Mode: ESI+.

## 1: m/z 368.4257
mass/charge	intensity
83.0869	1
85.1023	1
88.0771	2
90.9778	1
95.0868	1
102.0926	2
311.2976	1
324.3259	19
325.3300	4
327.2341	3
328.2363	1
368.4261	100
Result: Ion formula probably C25H54N+. This scan alone may not settle the call. It comes off at 439 s.

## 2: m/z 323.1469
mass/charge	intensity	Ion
83.0868	1
87.0452	2	C4H7O2+
87.9391	1
90.9782	1
95.0863	2	C7H11+
110.0784	1
113.8399	1
137.1341	2
173.1035	2
251.1252	11	C12H20NaO4+ loss of C3H4O2
252.1324	2
277.1821	1
287.2391	2
302.1884	1
305.2520	1
323.1466	100	precursor
Result: Ion formula probably C15H24NaO6+. Estimated probability 0.66. It comes off at 443 s.
Candidates for C15H24O6 [M+Na]+, with the chance of each: 2-[2-(2-prop-2-enoyloxypropoxy)propoxy]propyl prop-2-enoate, C=CC(=O)OCC(C)OCC(C)OCC(C)OC(=O)C=C: 6% | C=CC(=O)OC(C)COCC(C)OCC(C)OC(=O)C=C: 4% | none of these: 90%

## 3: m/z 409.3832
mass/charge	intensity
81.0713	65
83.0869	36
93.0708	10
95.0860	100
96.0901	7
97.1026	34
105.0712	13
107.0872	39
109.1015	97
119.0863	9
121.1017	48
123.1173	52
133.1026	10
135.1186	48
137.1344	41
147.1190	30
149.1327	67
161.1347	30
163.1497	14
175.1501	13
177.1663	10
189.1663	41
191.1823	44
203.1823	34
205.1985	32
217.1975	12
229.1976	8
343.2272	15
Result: Ion formula C30H49+; adduct and structure open. This scan alone may not settle the call. It comes off at 444 s.

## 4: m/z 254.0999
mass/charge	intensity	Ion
86.0607	3
87.0446	58	C4H7O2+ loss of C6H10NNaO3
88.0480	3
101.0602	5	C5H9O2+ loss of C5H8NNaO3
172.0969	100	C8H14NO3+ loss of C2H3NaO2
173.1005	10
186.1125	7	C9H16NO3+ loss of CHNaO2
194.0790	6	C8H13NNaO3+ loss of C2H4O2
254.0996	15	precursor
Result: [M+Na]+ of C10H17NO5; best candidate, uncertain: 2-[acetyl(2-acetyloxyethyl)amino]ethyl acetate, CC(=O)OCCN(CCOC(C)=O)C(C)=O. Likely class: Carboxylic acids and derivatives. Estimated probability 0.65. It comes off at 444 s.
Candidates for C10H17NO5 [M+Na]+, with the chance of each: 2-[acetyl(2-acetyloxyethyl)amino]ethyl acetate, CC(=O)OCCN(CCOC(C)=O)C(C)=O: 65% | none of these: 35%

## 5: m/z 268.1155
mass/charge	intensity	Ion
87.0447	48	C4H7O2+ loss of C7H12NNaO3
90.9773	6
95.0871	4
98.9857	8
101.0602	54	C5H9O2+ loss of C6H10NNaO3
102.0646	4
158.9657	2
172.0969	66	C8H14NO3+ loss of C3H5NaO2
173.1028	5
186.1126	100	C9H16NO3+ loss of C2H3NaO2
187.1160	10
194.0817	4	C10H12NO3+ loss of CH7NaO2
208.0983	4
Result: C11H19NNaO5+; most likely C11H19NO5 as [M+Na]+. No structure assigned. Likely class: Carboxylic acids and derivatives. This ion alone may not settle the call. Estimated probability 0.83. It comes off at 444 s.

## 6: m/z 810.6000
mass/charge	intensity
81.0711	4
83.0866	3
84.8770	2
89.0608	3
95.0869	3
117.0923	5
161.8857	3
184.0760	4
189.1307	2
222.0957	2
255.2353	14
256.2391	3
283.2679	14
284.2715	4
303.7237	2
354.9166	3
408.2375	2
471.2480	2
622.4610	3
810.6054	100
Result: Ion formula probably C46H85NO8P+. It comes off at 444 s.

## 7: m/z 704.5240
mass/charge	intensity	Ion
79.0554	2
81.0705	29	C6H9+
83.0862	10	C6H11+
85.1024	8
91.0552	3
93.0705	11	C7H9+
95.0860	32	C7H11+
97.1028	6
107.0865	3
109.1015	17	C8H13+
113.0013	7
119.0864	3
121.1027	6
123.1176	11	C9H15+
135.1185	3
137.1337	3
147.1184	3
149.1334	2
169.0260	11	C4H10O5P+
239.2397	2
263.2403	6
439.2087	2
447.3517	2
495.2713	3
575.5034	100	C37H67O4+ loss of CH8NO4P
576.5057	48
577.5142	16
607.3977	3
Result: [M+NH4]+ of C38H71O8P; a weak lead is CCCCCC=CCC=CCCCCCCCC(=O)OC(COC(=O)CCCCCCCCCCCCCCC)COP(=O)(O)OC or something close to it. Likely class: Glycerophospholipids. Estimated probability 0.53. It comes off at 447 s.
Candidates for C38H71O8P [M+NH4]+, with the chance of each: CCCCCC=CCC=CCCCCCCCC(=O)OC(COC(=O)CCCCCCCCCCCCCCC)COP(=O)(O)OC: 53% | CCCCCC=CCC=CCCCCCCCC(=O)OCC(COP(=O)(O)OC)OC(=O)CCCCCCCCCCCCCCC (in silico): 4% | CCCCCC=CCCCCCCCC(=O)OCC(COP(=O)(O)OC)OC(=O)CCCCCCCC=CCCCCCCCCC: 3% | none of these: 40%

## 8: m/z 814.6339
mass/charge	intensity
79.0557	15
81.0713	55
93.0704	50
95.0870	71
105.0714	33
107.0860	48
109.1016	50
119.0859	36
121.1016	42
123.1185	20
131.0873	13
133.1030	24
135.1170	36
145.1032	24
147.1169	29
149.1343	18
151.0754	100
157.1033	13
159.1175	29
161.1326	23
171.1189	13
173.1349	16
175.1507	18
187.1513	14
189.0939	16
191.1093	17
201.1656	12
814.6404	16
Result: Fragments with one fitting formula: 161.1326 C12H17+, 159.1175 C12H15+, 147.1169 C11H15+, 135.1170 C10H15+, 121.1016 C9H13+, 119.0859 C9H11+, 109.1016 C8H13+, 107.0860 C8H11+, 93.0704 C7H9+. No confident formula. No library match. It comes off at 448 s.

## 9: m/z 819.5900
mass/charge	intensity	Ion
87.0451	4	C4H7O2+
158.0829	7
160.0872	5
311.1652	5	C20H23O3+
363.1927	33	C22H28NaO3+
364.2003	4
369.2817	3
379.2278	6	C25H31O3+
391.2176	11
431.2555	28	C27H36NaO3+
432.2678	8	C29H36O3+•
445.2750	4	C30H37O3+
463.2912	8
499.3185	15	C32H44NaO3+
500.3296	6
513.3421	7
531.3555	8
567.3927	10
581.4061	4
599.4077	5
651.4362	14	C42H60NaO4+ loss of C11H20O
719.5131	9
787.5710	4
788.5792	3
801.5797	54	C53H78NaO4+ loss of H2O
802.5822	32
803.6060	13
819.5893	100	precursor
Result: Ion formula probably C53H80NaO5+. Estimated probability 0.59. It comes off at 450 s.

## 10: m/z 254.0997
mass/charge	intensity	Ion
86.0606	3
87.0446	58	C4H7O2+ loss of C6H10NNaO3
88.0480	3
101.0601	5	C5H9O2+ loss of C5H8NNaO3
172.0967	100	C8H14NO3+ loss of C2H3NaO2
173.1004	10
186.1125	7	C9H16NO3+ loss of CHNaO2
194.0788	6	C8H13NNaO3+ loss of C2H4O2
254.0995	14	precursor
Result: [M+Na]+ of C10H17NO5; best candidate, uncertain: 2-[acetyl(2-acetyloxyethyl)amino]ethyl acetate, CC(=O)OCCN(CCOC(C)=O)C(C)=O. Likely class: Carboxylic acids and derivatives. Estimated probability 0.65. It comes off at 450 s.
Candidates for C10H17NO5 [M+Na]+, with the chance of each: 2-[acetyl(2-acetyloxyethyl)amino]ethyl acetate, CC(=O)OCCN(CCOC(C)=O)C(C)=O: 65% | none of these: 35%

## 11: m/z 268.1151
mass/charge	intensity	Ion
87.0446	43	C4H7O2+ loss of C7H12NNaO3
90.9781	6
98.9857	5
101.0601	54	C5H9O2+ loss of C6H10NNaO3
172.0968	65	C8H14NO3+ loss of C3H5NaO2
173.1002	8
186.1125	100	C9H16NO3+ loss of C2H3NaO2
187.1158	12
194.0819	5	C10H12NO3+ loss of CH7NaO2
208.0975	4	C11H14NO3+ loss of H5NaO2
268.1151	27	precursor
Result: C11H19NNaO5+; most likely C11H19NO5 as [M+Na]+. No structure assigned. Likely class: Carboxylic acids and derivatives. This ion alone may not settle the call. Estimated probability 0.78. It comes off at 450 s.

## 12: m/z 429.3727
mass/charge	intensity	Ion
81.0713	5
83.0870	3
85.1026	6
90.9772	17
95.0870	7
97.1024	2
109.1015	5	C8H13+
123.1186	3
137.0979	3
149.0962	9	C10H13O+
158.9641	14
163.1117	18	C11H15O+
164.0853	3
164.1165	2
165.0910	100	C10H13O2+
166.0943	13
175.1117	6	C12H15O+
177.0912	10	C11H13O2+
187.1145	4
191.1095	12
201.1304	4
205.1223	12	C13H17O2+
206.1288	2
219.1416	6
226.9513	12
233.1571	3
311.2997	9
429.3725	34	precursor
Result: C29H49O2+; most likely C29H48O2 as [M+H]+. No structure assigned. Likely class: Prenol lipids. This scan alone may not settle the call. Estimated probability 0.72. It comes off at 451 s.
Candidates, with the chance of each: Cc1c(C)c2c(c(C)c1O)CCC(C)(C=CCC(C)CCCC(C)CCCC(C)C)O2 as [M+H]+: 11% | Cc1c(C)c2c(c(C)c1O)CCC(C)(CCCC(C)CCCC(C)CCCC(C)(C)O)O2 as [M+H-H2O]+: 6% | 13-hydroxy-alpha-tocopherol, Cc1c(C)c2c(c(C)c1O)CCC(C)(CCCC(C)CCCC(C)CCCC(C)CO)O2 as [M+H-H2O]+: 3% | none of these: 80%

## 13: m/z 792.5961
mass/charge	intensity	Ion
185.0422	1	C6H10NaO5+
376.3167	1
482.3083	3	C24H45NNaO7+
483.3108	1
612.5454	1
630.5580	1
792.5953	100	precursor
Result: C44H83NNaO9+; most likely C44H83NO9 as [M+Na]+. No structure assigned. Likely class: Sphingolipids. Estimated probability 0.90. It comes off at 452 s.

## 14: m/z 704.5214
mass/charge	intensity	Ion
79.0557	5
81.0704	26	C6H9+
83.0862	9	C6H11+
85.1025	9
93.0712	5
95.0860	26	C7H11+
97.1018	9	C7H13+
107.0872	6
109.1015	19	C8H13+
121.1027	6
123.1170	10	C9H15+
133.1026	2
135.1183	5
137.1334	4
169.0261	12	C4H10O5P+
239.2407	5
313.2782	5
439.2112	5
495.2739	2
551.3398	5
575.5031	100	C37H67O4+ loss of CH8NO4P
576.5062	56
577.5123	15
Result: [M+NH4]+ of C38H71O8P; a weak lead is CCCCCC=CCC=CCCCCCCCC(=O)OC(COC(=O)CCCCCCCCCCCCCCC)COP(=O)(O)OC or something close to it. Estimated probability 0.53. It comes off at 453 s.
Candidates for C38H71O8P [M+NH4]+, with the chance of each: CCCCCC=CCC=CCCCCCCCC(=O)OC(COC(=O)CCCCCCCCCCCCCCC)COP(=O)(O)OC: 53% | CCCCCC=CCC=CCCCCCCCC(=O)OCC(COP(=O)(O)OC)OC(=O)CCCCCCCCCCCCCCC (in silico): 4% | CCCCCC=CCCCCCCCC(=O)OCC(COP(=O)(O)OC)OC(=O)CCCCCCCC=CCCCCCCCCC: 3% | none of these: 40%

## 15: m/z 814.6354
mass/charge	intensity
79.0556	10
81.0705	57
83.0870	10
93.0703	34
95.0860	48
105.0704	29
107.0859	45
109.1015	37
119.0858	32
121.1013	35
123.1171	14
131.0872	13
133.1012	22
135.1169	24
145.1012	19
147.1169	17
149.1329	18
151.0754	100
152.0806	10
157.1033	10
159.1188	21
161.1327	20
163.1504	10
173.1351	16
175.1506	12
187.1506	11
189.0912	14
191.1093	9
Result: Fragments with one fitting formula: 161.1327 C12H17+, 149.1329 C11H17+, 147.1169 C11H15+, 145.1012 C11H13+, 135.1169 C10H15+, 133.1012 C10H13+, 123.1171 C9H15+, 121.1013 C9H13+, 119.0858 C9H11+, 109.1015 C8H13+, 107.0859 C8H11+, 105.0704 C8H9+, 95.0860 C7H11+, 93.0703 C7H9+, 81.0705 C6H9+. No confident formula. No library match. It comes off at 454 s.

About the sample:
Organism: Zea mays
Acquired on: Q-Exactive
Sample: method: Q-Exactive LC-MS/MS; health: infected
Title: 3D-Maize I
Keywords: Maize, Metabolomics, LC-MS/MS
